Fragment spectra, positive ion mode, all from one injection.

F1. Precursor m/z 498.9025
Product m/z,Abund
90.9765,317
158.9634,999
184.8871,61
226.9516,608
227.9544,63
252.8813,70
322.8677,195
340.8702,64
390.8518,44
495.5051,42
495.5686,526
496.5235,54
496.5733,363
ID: Reads as inorganic or metal-containing ion. (p = 0.80). tR 576 s.

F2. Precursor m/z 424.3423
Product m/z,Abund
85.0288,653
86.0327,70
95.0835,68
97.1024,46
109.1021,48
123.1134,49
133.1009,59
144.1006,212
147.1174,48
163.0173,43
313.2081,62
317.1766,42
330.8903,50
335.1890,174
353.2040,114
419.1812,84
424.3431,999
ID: Ion formula C25H46NO4+; adduct and structure open. Likely class: Fatty Acyls. This scan alone may not settle the call. (p = 0.97). tR 394 s.
Peak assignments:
- 85.0288 C4H5O2+
- 133.1009 C10H13+
- 144.1006 C7H14NO2+
- 147.1174 C11H15+
- 424.3431 C25H46NO4+ precursor

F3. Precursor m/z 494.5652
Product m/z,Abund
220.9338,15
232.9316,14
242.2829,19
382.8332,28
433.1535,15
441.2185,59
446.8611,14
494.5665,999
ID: Ion formula probably C34H72N+. tR 468 s.

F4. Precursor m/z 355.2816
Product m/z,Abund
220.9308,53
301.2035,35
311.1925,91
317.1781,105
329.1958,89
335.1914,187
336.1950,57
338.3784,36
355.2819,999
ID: Ion formula probably C21H39O4+. This scan alone may not settle the call. tR 455 s.

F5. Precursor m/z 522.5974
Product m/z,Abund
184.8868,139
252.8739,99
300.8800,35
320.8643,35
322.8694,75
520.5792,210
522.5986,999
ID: Reads as inorganic or metal-containing ion. (p = 0.80). tR 594 s.

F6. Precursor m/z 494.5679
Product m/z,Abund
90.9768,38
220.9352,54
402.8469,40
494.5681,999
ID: Ion formula probably C34H72N+. This scan alone may not settle the call. tR 441 s.

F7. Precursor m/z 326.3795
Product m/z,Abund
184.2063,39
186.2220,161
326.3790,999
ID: Tentatively Didecyl-dimethylammonium, CCCCCCCCCC[N+](C)(C)CCCCCCCCCC or a related isomer (C22H48N, [M]+). Likely class: Organonitrogen compounds. This scan alone may not settle the call. (p = 0.61). tR 442 s.
Candidates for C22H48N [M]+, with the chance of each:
- Didecyl-dimethylammonium, CCCCCCCCCC[N+](C)(C)CCCCCCCCCC, p=61%
- other, p=39%
Peak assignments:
- 184.2063 C12H26N+ (loss of C10H22)
- 186.2220 C12H28N+ (loss of C10H20)
- 326.3790 C22H48N+ precursor

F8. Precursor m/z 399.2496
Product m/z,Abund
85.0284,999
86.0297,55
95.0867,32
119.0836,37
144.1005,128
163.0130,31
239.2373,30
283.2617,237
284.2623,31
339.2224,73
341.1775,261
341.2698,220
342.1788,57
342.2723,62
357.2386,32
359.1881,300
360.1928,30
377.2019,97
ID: Ion formula C18H40O7P+; adduct and structure open. This ion alone may not settle the call. Much of the strong signal is not assigned to this ion. tR 405 s.

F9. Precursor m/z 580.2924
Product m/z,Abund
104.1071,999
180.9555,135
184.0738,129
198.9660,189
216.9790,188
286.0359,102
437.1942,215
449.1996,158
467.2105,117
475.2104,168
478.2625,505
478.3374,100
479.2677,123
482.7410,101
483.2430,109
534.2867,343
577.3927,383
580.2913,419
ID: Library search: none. No confident formula. Losses from the precursor: CH2O2 to 534.2867. tR 388 s.

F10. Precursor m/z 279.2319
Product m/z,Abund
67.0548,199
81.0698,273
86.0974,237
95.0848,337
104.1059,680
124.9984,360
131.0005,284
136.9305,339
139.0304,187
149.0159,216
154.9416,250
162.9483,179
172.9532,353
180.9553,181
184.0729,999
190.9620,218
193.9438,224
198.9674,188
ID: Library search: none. No confident formula. tR 387 s.

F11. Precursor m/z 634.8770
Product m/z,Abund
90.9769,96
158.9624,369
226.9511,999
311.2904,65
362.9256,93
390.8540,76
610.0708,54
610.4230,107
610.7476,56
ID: Reads as inorganic or metal-containing ion. (p = 0.80). tR 573 s.

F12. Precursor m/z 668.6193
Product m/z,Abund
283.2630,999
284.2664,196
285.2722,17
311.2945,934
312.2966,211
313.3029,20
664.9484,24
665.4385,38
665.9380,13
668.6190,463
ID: Ion formula probably C41H82NO5+. tR 536 s.
Peak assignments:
- 283.2630 C18H35O2+
- 311.2945 C20H39O2+
- 668.6190 C41H82NO5+ precursor

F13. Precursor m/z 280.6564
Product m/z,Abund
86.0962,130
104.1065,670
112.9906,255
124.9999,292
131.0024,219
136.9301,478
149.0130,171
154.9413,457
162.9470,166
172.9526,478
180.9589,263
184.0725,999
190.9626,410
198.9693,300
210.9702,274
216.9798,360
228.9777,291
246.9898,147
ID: Reads as inorganic or metal-containing ion. This scan alone may not settle the call. (p = 0.56). tR 397 s.

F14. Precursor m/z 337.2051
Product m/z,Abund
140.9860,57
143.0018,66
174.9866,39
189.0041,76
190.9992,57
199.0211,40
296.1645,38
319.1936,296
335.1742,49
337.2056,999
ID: Ion formula probably C19H30ClN2O+. This scan alone may not settle the call. tR 479 s.

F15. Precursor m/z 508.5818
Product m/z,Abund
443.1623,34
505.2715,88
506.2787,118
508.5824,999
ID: Ion formula probably C35H74N+. tR 498 s.

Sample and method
Organism: Mus musculus
Instrument: impact
Preparation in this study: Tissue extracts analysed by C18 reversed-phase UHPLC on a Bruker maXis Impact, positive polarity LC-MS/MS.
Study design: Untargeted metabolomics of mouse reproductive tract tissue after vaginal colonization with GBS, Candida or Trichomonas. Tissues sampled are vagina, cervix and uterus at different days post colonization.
Treatment: Candida colonization
Material: uterus
Method: C18 RP-UHPLC positive maXis Impact
MassIVE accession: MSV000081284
